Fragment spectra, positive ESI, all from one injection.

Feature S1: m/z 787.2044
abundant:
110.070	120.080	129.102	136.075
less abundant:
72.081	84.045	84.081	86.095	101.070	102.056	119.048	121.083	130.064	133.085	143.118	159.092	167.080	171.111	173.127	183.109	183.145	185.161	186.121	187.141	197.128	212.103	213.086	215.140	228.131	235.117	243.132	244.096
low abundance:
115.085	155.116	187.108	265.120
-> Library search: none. Formula: undetermined. Low-mass fragments fit 130.064 C9H8N+, 101.070 C4H9N2O+, 86.095 C5H12N+, 84.081 C5H10N+, 84.045 C4H6NO+. Often a marker: 86.095 (leucine or isoleucine immonium), 84.081 (lysine or pipecolate immonium), 84.045 (glutamate or glutamine fragment); isomers are possible. Elutes at 4.8 min.

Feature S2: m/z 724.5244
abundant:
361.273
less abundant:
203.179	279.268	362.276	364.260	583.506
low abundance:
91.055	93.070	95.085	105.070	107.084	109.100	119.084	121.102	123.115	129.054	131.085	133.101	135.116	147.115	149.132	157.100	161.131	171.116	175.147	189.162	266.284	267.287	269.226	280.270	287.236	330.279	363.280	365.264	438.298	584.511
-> A weak lead: PE O-36:5, C41H74NO7P, [M+H]+. Estimated probability 0.55. Elutes at 9.1 min.
Annotated peaks: 583.506: C39H67O3+; 438.298: C21H45NO6P+; 361.273: C23H37O3+; 330.279: C22H36NO+; 279.268: C19H35O+; 269.226: C20H29+; 266.284: C18H36N+; 203.179: C15H23+; 133.101: C10H13+; 121.102: C9H13+

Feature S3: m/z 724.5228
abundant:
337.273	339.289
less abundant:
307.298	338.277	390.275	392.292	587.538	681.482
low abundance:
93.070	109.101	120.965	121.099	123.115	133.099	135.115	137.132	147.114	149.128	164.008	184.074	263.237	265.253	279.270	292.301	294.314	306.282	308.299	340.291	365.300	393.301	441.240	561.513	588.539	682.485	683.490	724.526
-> A weak lead: PE O-34:2, C39H76NO7P, [M+Na]+. Another ion of the same compound would help confirm this. Estimated probability 0.65. Elutes at 9.7 min.
Annotated peaks: 724.526: C39H76NNaO7P+ precursor; 681.482: C37H71NaO7P+; 365.300: C21H42NaO3+; 339.289: C21H39O3+; 337.273: C21H37O3+; 294.314: C20H40N+; 263.237: C18H31O+; 164.008: C2H8NNaO4P+; 109.101: C8H13+

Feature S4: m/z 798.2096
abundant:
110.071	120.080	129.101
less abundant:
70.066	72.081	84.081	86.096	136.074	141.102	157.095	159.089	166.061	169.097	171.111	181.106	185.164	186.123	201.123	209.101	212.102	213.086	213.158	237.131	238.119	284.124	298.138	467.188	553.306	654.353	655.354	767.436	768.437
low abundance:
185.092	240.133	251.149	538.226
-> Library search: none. Formula: undetermined. Low-mass fragments fit 169.097 C8H13N2O2+, 110.071 C5H8N3+, 86.096 C5H12N+, 84.081 C5H10N+, 72.081 C4H10N+. Often a marker: 110.071 (histidine immonium), 86.096 (leucine or isoleucine immonium), 84.081 (lysine or pipecolate immonium); isomers are possible. Elutes at 4.8 min.

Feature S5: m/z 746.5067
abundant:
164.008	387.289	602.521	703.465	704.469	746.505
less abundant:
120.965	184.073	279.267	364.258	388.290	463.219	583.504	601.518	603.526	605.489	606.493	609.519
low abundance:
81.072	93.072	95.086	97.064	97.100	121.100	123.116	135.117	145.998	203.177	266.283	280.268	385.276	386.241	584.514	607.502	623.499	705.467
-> Tentative composition C41H74NNaO7P+. Class: Glycerophospholipids. Estimated probability 0.72. Elutes at 9.2 min.
Annotated peaks: 746.505: C41H74NNaO7P+ precursor; 704.469: C39H70NaO7P+•; 703.465: C39H69NaO7P+; 609.519: C39H70NaO3+; 601.518: C39H69O4+; 463.219: C23H37NaO6P+; 387.289: C25H39O3+; 386.241: C18H38NNaO4P+; 279.267: C19H35O+; 266.283: C18H36N+; 164.008: C2H8NNaO4P+; 145.998: C2H6NNaO3P+; 135.117: C10H15+; 123.116: C9H15+; 121.100: C9H13+; 97.100: C7H13+; 97.064: C6H9O+; 95.086: C7H11+

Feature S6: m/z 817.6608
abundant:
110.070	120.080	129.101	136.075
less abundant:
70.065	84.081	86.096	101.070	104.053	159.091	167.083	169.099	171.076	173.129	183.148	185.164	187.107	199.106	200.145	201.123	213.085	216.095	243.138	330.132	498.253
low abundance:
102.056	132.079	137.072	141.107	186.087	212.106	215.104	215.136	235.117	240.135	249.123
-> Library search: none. Formula: undetermined. Low-mass fragments fit 171.076 C7H11N2O3+, 159.091 C10H11N2+, 110.070 C5H8N3+, 101.070 C4H9N2O+, 86.096 C5H12N+, 84.081 C5H10N+, 70.065 C4H8N+. Often a marker: 159.091 (tryptophan immonium), 110.070 (histidine immonium), 86.096 (leucine or isoleucine immonium); isomers are possible. Elutes at 5.1 min.

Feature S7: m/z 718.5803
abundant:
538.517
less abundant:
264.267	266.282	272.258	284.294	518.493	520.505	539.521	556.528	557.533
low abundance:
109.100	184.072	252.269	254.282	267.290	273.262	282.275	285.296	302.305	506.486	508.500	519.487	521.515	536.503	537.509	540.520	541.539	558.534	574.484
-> Probably HexCer 34:0;O3, C40H79NO9, as [M+H]+. Estimated probability 0.77. Elutes at 8.8 min.
Annotated peaks: 556.528: C34H70NO4+; 538.517: C34H68NO3+; 520.505: C34H66NO2+; 284.294: C18H38NO+; 272.258: C16H34NO2+; 264.267: C18H34N+; 252.269: C17H34N+

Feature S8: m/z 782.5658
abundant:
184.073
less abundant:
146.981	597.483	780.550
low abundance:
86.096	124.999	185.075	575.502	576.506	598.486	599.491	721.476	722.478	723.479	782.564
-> Tentative composition C44H81NO8P+. Class: Glycerophospholipids. Estimated probability 0.70. Elutes at 9.3 min.
Annotated peaks: 782.564: C44H81NO8P+ precursor; 575.502: C37H67O4+; 184.073: C5H15NO4P+

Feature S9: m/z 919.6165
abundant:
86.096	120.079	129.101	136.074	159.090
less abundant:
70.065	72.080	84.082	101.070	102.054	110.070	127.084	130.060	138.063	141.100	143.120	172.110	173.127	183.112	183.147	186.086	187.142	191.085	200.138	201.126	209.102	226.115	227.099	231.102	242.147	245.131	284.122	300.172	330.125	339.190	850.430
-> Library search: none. Formula: undetermined. Low-mass fragments fit 159.090 C10H11N2+, 102.054 C4H8NO2+, 101.070 C4H9N2O+, 86.096 C5H12N+, 72.080 C4H10N+, 70.065 C4H8N+. Often a marker: 159.090 (tryptophan immonium), 86.096 (leucine or isoleucine immonium), 70.065 (proline immonium); isomers are possible. Elutes at 5.1 min.

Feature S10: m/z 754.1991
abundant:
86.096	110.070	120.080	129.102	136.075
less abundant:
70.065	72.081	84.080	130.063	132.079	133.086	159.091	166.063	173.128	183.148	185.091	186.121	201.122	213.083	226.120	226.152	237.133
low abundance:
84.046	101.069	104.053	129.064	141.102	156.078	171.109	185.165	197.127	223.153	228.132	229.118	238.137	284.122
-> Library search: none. Formula: undetermined. Low-mass fragments fit 159.091 C10H11N2+, 136.075 C8H10NO+, 133.086 C6H13O3+, 110.070 C5H8N3+, 86.096 C5H12N+, 84.080 C5H10N+, 72.081 C4H10N+, 70.065 C4H8N+. Often a marker: 159.091 (tryptophan immonium), 136.075 (tyrosine immonium), 110.070 (histidine immonium); isomers are possible. Elutes at 4.7 min.

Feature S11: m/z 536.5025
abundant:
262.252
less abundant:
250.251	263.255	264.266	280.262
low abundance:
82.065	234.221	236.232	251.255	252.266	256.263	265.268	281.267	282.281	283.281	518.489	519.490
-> A weak lead: Cer 34:2;O2, C34H65NO3, [M+H]+. Estimated probability 0.54. Elutes at 9.2 min.
Annotated peaks: 280.262: C18H34NO+; 262.252: C18H32N+; 250.251: C17H32N+

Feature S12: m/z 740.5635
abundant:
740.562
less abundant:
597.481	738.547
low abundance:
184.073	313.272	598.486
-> Ion formula C40H79NNaO9+; adduct and structure open. Another ion of the same compound would help confirm this. Elutes at 8.8 min.

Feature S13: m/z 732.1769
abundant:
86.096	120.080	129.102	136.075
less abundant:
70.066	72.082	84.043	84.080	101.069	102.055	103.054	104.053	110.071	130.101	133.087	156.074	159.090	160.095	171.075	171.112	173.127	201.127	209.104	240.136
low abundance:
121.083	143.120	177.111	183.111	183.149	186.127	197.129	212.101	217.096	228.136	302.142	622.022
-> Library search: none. Formula: undetermined. Low-mass fragments fit 171.112 C8H15N2O2+, 171.075 C7H11N2O3+, 103.054 C8H7+, 102.055 C4H8NO2+, 86.096 C5H12N+, 84.080 C5H10N+, 84.043 C4H6NO+. Often a marker: 86.096 (leucine or isoleucine immonium), 84.080 (lysine or pipecolate immonium); isomers are possible. Elutes at 4.7 min.

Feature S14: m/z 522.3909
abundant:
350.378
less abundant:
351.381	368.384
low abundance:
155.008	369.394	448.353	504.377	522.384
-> A weak lead: LPE O-22:1, C27H56NO6P, [M+H]+. Estimated probability 0.89. Elutes at 7.7 min.
Annotated peaks: 522.384: C27H57NO6P+ precursor; 448.353: C24H51NO4P+; 350.378: C24H48N+

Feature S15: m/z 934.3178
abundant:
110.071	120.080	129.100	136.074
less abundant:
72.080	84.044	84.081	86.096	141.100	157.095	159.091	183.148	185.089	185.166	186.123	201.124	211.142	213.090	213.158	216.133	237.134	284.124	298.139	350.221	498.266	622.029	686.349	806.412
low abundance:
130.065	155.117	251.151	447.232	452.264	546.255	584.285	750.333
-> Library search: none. Formula: undetermined. Low-mass fragments fit 159.091 C10H11N2+, 130.065 C9H8N+, 110.071 C5H8N3+, 86.096 C5H12N+, 84.081 C5H10N+, 84.044 C4H6NO+, 72.080 C4H10N+. Often a marker: 159.091 (tryptophan immonium), 110.071 (histidine immonium), 86.096 (leucine or isoleucine immonium); isomers are possible. Elutes at 4.9 min.

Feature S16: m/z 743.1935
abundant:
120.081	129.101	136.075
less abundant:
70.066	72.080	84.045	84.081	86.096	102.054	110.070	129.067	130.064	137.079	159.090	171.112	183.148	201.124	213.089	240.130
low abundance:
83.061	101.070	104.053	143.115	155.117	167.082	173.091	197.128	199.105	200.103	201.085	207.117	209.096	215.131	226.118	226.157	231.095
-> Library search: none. Formula: undetermined. Low-mass fragments fit 173.091 C7H13N2O3+, 159.090 C10H11N2+, 130.064 C9H8N+, 102.054 C4H8NO2+, 101.070 C4H9N2O+, 86.096 C5H12N+, 84.081 C5H10N+, 84.045 C4H6NO+, 72.080 C4H10N+, 70.066 C4H8N+. Often a marker: 159.090 (tryptophan immonium), 86.096 (leucine or isoleucine immonium), 84.081 (lysine or pipecolate immonium); isomers are possible. Elutes at 4.7 min.

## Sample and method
Source: Homo sapiens
MS platform: impact
Study design: Metabolomics of intestinal biopsies from people with inflammatory bowel disease (IBD), sampled at several time points. Runs include blanks, solvent tests, standard mixes and a pooled QC alongside the biopsy samples.
Clinical group: inflammatory bowel disease
Material: intestinal biopsy
Repository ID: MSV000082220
